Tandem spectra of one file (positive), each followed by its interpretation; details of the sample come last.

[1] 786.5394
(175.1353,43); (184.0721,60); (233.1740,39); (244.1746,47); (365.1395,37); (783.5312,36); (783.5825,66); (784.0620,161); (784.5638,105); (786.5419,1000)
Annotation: Best ion formula, uncertain: C46H77NO7P+. A better scan would help confirm this. RT 510 s.

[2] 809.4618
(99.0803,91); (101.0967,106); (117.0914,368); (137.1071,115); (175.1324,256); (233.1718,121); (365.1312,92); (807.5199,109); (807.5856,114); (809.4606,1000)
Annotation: Low-mass fragments fit 137.1071 C8H13N2+, 117.0914 C6H13O2+, 101.0967 C6H13O+. Formula: undetermined. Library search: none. RT 521 s.

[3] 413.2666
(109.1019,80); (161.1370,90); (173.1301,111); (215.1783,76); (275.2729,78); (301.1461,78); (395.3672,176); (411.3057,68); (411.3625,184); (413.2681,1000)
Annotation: Best ion formula, uncertain: C24H38NaO4+. A better scan would help confirm this. RT 500 s.

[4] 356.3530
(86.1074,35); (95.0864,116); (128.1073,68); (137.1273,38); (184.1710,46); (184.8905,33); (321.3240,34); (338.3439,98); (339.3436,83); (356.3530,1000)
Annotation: Best ion formula, uncertain: C22H46NO2+. RT 502 s.

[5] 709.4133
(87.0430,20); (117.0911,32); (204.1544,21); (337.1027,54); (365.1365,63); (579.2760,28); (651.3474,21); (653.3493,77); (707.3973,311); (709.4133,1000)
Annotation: Precursor loses C4H8 to 653.3493. Low-mass fragments fit 117.0911 C6H13O2+, 87.0430 C4H7O2+. Formula: undetermined. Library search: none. RT 500 s.

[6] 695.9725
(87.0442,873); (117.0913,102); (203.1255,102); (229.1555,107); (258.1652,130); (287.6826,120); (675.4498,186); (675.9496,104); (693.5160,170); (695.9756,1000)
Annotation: Formula candidates: C15H24BrClN3O21+ (score 0.60, explains 40%). If right, neutral C15H23BrClN3O21, [M+H]+. If C15H24BrClN3O21+: fragments: 117.0913 C6H13O2+, 87.0442 C4H7O2+. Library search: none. RT 508 s.

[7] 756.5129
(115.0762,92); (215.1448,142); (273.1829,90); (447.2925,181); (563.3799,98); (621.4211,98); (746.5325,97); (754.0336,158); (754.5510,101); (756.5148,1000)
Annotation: Best ion formula, uncertain: C41H75NO9P+. A better scan would help confirm this. RT 508 s.

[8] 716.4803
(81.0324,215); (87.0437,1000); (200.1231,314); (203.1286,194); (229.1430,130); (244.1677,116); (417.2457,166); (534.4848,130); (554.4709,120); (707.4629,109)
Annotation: Low-mass fragments fit 87.0437 C4H7O2+. Formula: undetermined. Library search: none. RT 517 s.

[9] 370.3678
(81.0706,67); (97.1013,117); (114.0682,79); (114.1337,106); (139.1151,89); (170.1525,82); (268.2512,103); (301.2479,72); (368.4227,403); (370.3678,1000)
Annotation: Best ion formula, uncertain: C23H48NO2+. RT 519 s.

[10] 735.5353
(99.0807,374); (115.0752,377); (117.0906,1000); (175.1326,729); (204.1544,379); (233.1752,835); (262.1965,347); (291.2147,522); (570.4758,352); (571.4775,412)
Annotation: Low-mass fragments fit 99.0807 C6H11O+. Formula: undetermined. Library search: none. RT 505 s.

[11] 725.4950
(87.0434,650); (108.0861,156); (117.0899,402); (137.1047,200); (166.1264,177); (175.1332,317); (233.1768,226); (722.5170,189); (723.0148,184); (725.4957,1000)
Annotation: Low-mass fragments fit 87.0434 C4H7O2+. Formula: undetermined. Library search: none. RT 517 s.

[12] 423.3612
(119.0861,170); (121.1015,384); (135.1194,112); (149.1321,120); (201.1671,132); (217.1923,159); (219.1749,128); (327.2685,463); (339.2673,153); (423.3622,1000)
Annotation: C30H47O+; most likely C30H46O as [M+H]+. No structure assigned. RT 501 s.
Assigned peaks: 119.0861: C9H11+; 121.1015: C9H13+; 149.1321: C11H17+; 219.1749: C15H23O+; 327.2685: C23H35O+; 339.2673: C24H35O+; 423.3622: precursor

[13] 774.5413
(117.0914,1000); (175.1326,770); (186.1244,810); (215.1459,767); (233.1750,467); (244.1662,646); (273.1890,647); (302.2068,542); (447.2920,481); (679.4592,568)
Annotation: Low-mass fragments fit 117.0914 C6H13O2+. Formula: undetermined. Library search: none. RT 517 s.

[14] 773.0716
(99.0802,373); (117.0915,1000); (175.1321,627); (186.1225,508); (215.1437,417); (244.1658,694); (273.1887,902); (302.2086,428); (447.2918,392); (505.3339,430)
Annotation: Low-mass fragments fit 117.0915 C6H13O2+. Formula: undetermined. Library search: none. RT 516 s.

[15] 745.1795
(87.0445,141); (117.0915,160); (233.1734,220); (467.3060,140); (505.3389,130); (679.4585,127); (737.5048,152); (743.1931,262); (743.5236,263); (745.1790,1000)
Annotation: Low-mass fragments fit 117.0915 C6H13O2+, 87.0445 C4H7O2+. Formula: undetermined. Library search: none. RT 521 s.

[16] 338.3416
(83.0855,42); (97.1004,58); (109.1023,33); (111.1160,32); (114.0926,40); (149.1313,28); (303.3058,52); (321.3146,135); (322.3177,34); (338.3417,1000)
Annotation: A weak lead: FA 22:1 amide, C22H43NO, [M+H]+. A better scan would help confirm this. RT 499 s.
Assigned peaks: 83.0855: C6H11+; 97.1004: C7H13+; 111.1160: C8H15+; 303.3058: C22H39+; 321.3146: C22H41O+; 338.3417: precursor

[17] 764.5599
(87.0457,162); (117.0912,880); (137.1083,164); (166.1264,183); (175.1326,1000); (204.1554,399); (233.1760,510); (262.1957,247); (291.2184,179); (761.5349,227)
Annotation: A weak lead: PC 36:4, C44H80NO8P, [M+H-H2O]+. A better scan would help confirm this. RT 514 s.
Assigned peaks: 117.0912: C6H13O2+; 175.1326: C9H19O3+; 233.1760: C15H23NO+•; 291.2184: C18H29NO2+•

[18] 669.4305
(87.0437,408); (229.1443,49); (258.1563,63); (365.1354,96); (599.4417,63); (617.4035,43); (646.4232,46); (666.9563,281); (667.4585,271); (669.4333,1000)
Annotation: Low-mass fragments fit 87.0437 C4H7O2+. Formula: undetermined. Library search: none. RT 499 s.

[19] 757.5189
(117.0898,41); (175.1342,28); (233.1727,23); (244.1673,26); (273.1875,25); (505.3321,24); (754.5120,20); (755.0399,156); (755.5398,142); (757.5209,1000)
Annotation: Best ion formula, uncertain: C41H75NO9P+. The selected precursor is its M+1 isotope peak. RT 505 s.

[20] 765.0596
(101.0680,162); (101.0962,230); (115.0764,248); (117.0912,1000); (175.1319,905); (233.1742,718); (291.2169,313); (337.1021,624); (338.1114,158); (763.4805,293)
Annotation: Low-mass fragments fit 117.0912 C6H13O2+, 101.0962 C6H13O+. Formula: undetermined. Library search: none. RT 512 s.

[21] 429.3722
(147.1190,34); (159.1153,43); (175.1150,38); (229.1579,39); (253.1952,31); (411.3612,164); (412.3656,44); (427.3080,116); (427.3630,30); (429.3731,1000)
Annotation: Composition C29H49O2+; not identified further. RT 509 s.

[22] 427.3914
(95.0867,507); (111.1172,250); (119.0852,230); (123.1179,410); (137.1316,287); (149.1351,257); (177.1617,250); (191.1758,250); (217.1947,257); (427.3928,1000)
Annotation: Best ion formula, uncertain: C30H51O+. RT 519 s.

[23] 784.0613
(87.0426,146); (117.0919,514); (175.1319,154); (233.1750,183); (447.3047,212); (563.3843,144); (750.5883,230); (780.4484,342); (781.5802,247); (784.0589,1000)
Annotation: Formula: undetermined. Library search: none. RT 512 s.

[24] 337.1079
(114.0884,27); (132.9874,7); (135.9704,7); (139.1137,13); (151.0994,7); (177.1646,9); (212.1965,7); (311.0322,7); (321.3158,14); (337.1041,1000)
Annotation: Formula: undetermined. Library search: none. RT 498 s.

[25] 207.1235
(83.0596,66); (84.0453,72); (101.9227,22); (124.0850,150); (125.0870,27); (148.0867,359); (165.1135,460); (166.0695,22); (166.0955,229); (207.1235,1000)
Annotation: Composition C10H15N4O+; not identified further. A better scan would help confirm this. RT 518 s.
Assigned peaks: 83.0596: C4H7N2+; 84.0453: C4H6NO+; 148.0867: C8H10N3+; 165.1135: C8H13N4+; 207.1235: precursor

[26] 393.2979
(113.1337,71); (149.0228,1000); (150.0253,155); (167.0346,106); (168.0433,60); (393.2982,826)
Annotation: Best ion formula, uncertain: C24H41O4+. A better scan would help confirm this. RT 499 s.
Assigned peaks: 149.0228: C8H5O3+; 167.0346: C8H7O4+; 393.2982: precursor

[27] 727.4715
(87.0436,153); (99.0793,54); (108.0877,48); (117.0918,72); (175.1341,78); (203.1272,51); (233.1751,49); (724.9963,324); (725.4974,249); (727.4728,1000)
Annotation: Low-mass fragments fit 117.0918 C6H13O2+, 87.0436 C4H7O2+. Formula: undetermined. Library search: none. RT 516 s.

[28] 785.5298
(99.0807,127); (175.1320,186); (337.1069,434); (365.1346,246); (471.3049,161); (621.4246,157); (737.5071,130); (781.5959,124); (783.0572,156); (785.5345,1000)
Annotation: Low-mass fragments fit 99.0807 C6H11O+. Formula: undetermined. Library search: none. RT 519 s.

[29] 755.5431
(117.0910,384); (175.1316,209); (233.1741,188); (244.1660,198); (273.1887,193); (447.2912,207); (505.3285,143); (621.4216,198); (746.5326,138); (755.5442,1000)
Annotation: Low-mass fragments fit 117.0910 C6H13O2+. Formula: undetermined. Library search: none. RT 505 s.

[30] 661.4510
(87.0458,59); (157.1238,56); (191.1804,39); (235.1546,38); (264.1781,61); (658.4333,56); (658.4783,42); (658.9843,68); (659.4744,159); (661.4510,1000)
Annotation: Formula: undetermined. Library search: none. RT 513 s.

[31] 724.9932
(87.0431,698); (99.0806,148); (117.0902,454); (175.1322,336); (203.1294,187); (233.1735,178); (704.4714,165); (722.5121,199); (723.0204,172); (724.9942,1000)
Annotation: Low-mass fragments fit 99.0806 C6H11O+, 87.0431 C4H7O2+. Formula: undetermined. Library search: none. RT 516 s.

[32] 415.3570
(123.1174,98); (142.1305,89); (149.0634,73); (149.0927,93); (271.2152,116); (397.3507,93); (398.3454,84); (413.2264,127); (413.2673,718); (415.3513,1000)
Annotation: Low-mass fragments fit 123.1174 C9H15+. Formula: undetermined. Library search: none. RT 498 s.

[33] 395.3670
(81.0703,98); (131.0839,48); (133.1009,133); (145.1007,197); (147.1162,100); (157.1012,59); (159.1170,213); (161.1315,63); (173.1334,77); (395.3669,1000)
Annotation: Best ion formula, uncertain: C29H47+. Class: Steroids and steroid derivatives. RT 500 s.
Candidates, with the chance of each: Ikshusterol, CCC(CCC(C)C1CCC2C3C(O)C=C4CC(O)CCC4(C)C3CCC12C)C(C)C as [M+H-2H2O]+ (0.19); Stigmast-4-ene-3,6-diol, CCC(CCC(C)C1CCC2C3CC(O)C4=CC(O)CCC4(C)C3CCC12C)C(C)C as [M+H-2H2O]+ (0.04); CCC(CCC(C)C1CCC2C3C=CC4=CC=CCC4(C)C3CCC12C)C(C)C as [M+H]+ (0.04); something else (0.73)
Assigned peaks: 81.0703: C6H9+; 133.1009: C10H13+; 145.1007: C11H13+; 147.1162: C11H15+; 157.1012: C12H13+; 159.1170: C12H15+; 161.1315: C12H17+; 395.3669: precursor

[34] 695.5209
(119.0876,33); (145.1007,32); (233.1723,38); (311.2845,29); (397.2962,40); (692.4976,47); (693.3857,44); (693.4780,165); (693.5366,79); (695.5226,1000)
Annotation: Best ion formula, uncertain: C42H72NaO6+. This ion alone may not settle the call. RT 519 s.

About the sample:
Source: Homo sapiens
Acquired on: maXis
Material: feces
Data set: Danone fermentation study
Keywords: fecal, fermentation, fermented foods
